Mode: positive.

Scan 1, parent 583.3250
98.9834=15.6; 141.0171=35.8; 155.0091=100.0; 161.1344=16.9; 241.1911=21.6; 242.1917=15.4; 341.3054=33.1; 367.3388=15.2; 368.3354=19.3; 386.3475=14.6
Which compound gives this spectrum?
No confident match or formula. tR 3.9 min.

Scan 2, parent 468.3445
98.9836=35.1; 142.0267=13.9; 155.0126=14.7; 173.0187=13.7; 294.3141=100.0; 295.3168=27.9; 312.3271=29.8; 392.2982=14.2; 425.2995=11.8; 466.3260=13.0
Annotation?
The ion is C23H51NO6P+. tR 4.2 min.

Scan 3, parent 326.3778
81.0721=4.3; 100.0755=3.8; 110.0672=3.4; 184.2061=9.2 = C12H26N+; 186.2217=49.8 = C12H28N+; 187.2242=13.1; 292.3038=4.8; 312.3326=4.6; 324.3662=3.5; 326.3761=100.0 = C22H48N+ precursor
Which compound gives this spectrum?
[M]+ of C22H48N; probably Didecyl-dimethylammonium, CCCCCCCCCC[N+](C)(C)CCCCCCCCCC or a near isomer. Likely class: Organonitrogen compounds. tR 4.4 min.
Chance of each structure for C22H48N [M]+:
0.45 Didecyl-dimethylammonium, CCCCCCCCCC[N+](C)(C)CCCCCCCCCC
0.55 something else

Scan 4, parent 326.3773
97.0664=2.6; 127.0531=2.8; 148.8658=2.7; 168.1105=2.9; 184.2019=6.3; 186.2218=41.6 = C12H28N+; 187.2247=6.2; 218.1502=3.9; 312.0018=2.7; 326.3766=100.0 = C22H48N+ precursor
What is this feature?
[M]+ of C22H48N; probably Didecyl-dimethylammonium, CCCCCCCCCC[N+](C)(C)CCCCCCCCCC or a near isomer. Likely class: Organonitrogen compounds. tR 4.4 min.
Chance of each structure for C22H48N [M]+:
0.34 Didecyl-dimethylammonium, CCCCCCCCCC[N+](C)(C)CCCCCCCCCC
0.66 something else

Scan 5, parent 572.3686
86.0851=11.3; 104.1070=44.6 = C5H14NO+; 146.9813=44.1 = C2H5NaO4P+; 367.3267=32.2; 369.3394=12.4 = C26H43N+•; 513.2000=14.7; 513.2956=100.0 = C25H47NaO7P+; 514.2944=50.0; 515.3071=34.8 = C25H49NaO7P+; 572.3643=16.0
Best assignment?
A weak lead: LPC 20:1, C28H56NO7P, [M+Na]+. tR 4.5 min.

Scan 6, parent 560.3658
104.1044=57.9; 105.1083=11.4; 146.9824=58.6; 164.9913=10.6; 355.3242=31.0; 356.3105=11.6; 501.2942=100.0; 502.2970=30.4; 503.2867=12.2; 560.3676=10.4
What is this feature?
A weak lead: LPC 19:0, C27H56NO7P, [M+Na]+. tR 4.6 min.

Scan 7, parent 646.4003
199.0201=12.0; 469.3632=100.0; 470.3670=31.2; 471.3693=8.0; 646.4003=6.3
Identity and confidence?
Unknown. tR 4.6 min.

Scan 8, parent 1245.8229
165.0911=100.0 = C10H13O2+; 166.0941=13.6; 341.1234=4.3 = C16H21O8+; 429.3729=28.1 = C29H49O2+; 430.3733=8.6
What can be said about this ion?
Best ion formula, uncertain: C70H117O18+. Likely class: Prenol lipids. tR 4.6 min.

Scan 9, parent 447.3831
86.1000=7.5; 95.0891=10.0; 109.1326=8.2; 148.0869=7.8; 149.0918=7.5; 165.0907=100.0 = C10H13O2+; 166.0956=12.8; 231.0904=9.8; 273.8762=8.7; 382.3297=7.8
Which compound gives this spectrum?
C29H51O3+; most likely C29H50O3 as [M+H]+. No structure assigned. A better scan would help confirm this. tR 4.8 min.
Chance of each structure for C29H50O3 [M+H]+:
0.16 Cc1c(C)c2c(c(C)c1O)CCC(C)(CCCC(C)CC(O)CC(C)CCCC(C)C)O2
0.10 13-hydroxy-alpha-tocopherol, Cc1c(C)c2c(c(C)c1O)CCC(C)(CCCC(C)CCCC(C)CCCC(C)CO)O2
0.06 Cc1c(C)c2c(c(C)c1O)CCC(C)(CCCC(C)CCCC(C)CCCC(C)(C)O)O2
0.04 Cc1c(C)c2c(c(C)c1O)CCC(C)(CCCC(C)CCCC(C)CCC(O)C(C)C)O2
0.04 Tocopherylquinone, CC1=C(C)C(=O)C(CCC(C)(O)CCCC(C)CCCC(C)CCCC(C)C)=C(C)C1=O
0.60 something else

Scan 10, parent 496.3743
98.9834=20.1 = H4O4P+; 104.1061=18.4 = C5H14NO+; 124.0155=9.7 = C2H7NO3P+; 124.9961=14.5; 155.0095=14.0 = C3H8O5P+; 184.0732=94.4 = C5H15NO4P+; 185.0777=14.5; 322.3457=100.0 = C22H44N+; 323.3452=26.1; 340.3573=12.1 = C22H46NO+
Annotation?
C25H55NO6P+; most likely C25H54NO6P as [M+H]+. No structure assigned. Likely class: Glycerophospholipids. tR 5.1 min.

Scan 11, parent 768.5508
86.0960=17.7 = C5H12N+; 146.9814=90.9; 184.0726=100.0 = C5H15NO4P+; 185.0751=14.5; 465.2370=13.4; 563.5009=21.9 = C36H67O4+; 585.4845=39.2 = C38H65O4+; 586.4919=21.9 = C34H69NO4P+; 709.4771=44.3 = C40H70O8P+; 768.5535=26.5 = C43H79NO8P+ precursor
Best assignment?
Best ion formula, uncertain: C43H79NO8P+. Likely class: Glycerophospholipids. tR 5.6 min.

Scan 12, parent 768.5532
146.9803=45.2; 184.0723=100.0 = C5H15NO4P+; 563.4971=13.4; 585.4846=18.4 = C38H65O4+; 599.4995=7.6 = C39H67O4+; 627.5289=7.0 = C41H71O4+; 707.4631=7.2; 709.4779=12.2 = C40H70O8P+; 710.4789=7.2; 768.5560=16.4 = C43H79NO8P+ precursor
Identity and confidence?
Best ion formula, uncertain: C43H79NO8P+. tR 5.8 min.

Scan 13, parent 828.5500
86.0965=12.0 = C5H12N+; 146.9812=33.3 = C2H5NaO4P+; 164.9941=12.6; 184.0720=100.0; 645.4855=52.3; 646.4860=25.1; 647.4952=23.7; 769.4768=34.1 = C43H71NaO8P+; 771.4899=15.2 = C43H73NaO8P+; 828.5476=31.1 = C46H80NNaO8P+ precursor
Which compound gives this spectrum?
Best ion formula, uncertain: C46H80NNaO8P+. Likely class: Glycerophospholipids. tR 6.0 min.

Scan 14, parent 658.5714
204.0905=14.5; 264.2596=12.7; 282.2782=61.0 = C18H36NO+; 283.2860=14.5; 300.2869=100.0 = C18H38NO2+; 301.2952=15.8; 339.2892=42.9 = C21H39O3+; 340.2910=10.6; 402.3399=17.1; 658.5790=43.9 = C42H76NO4+ precursor
Annotation?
Probably Cer 42:5;O3, C42H75NO4, as [M+H]+. A better scan would help confirm this. tR 6.0 min.

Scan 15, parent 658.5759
239.2384=9.8; 252.2672=15.9 = C17H34N+; 270.2765=15.9; 274.0876=10.0; 282.2783=73.8 = C18H36NO+; 283.2835=21.3; 300.2891=100.0 = C18H38NO2+; 337.1943=10.3; 402.3374=12.7 = C26H44NO2+; 658.5750=26.7 = C42H76NO4+ precursor
Best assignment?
Probably Cer 42:5;O3, C42H75NO4, as [M+H]+. tR 6.1 min.

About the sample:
Sample origin: Mus musculus
Instrument: impact
Study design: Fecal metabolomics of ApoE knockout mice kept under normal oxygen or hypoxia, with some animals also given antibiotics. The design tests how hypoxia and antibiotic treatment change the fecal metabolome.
Material: feces
Genotype: ApoE knockout
Project: ApoE-Knockout Mice Hypoxia Antibiotics
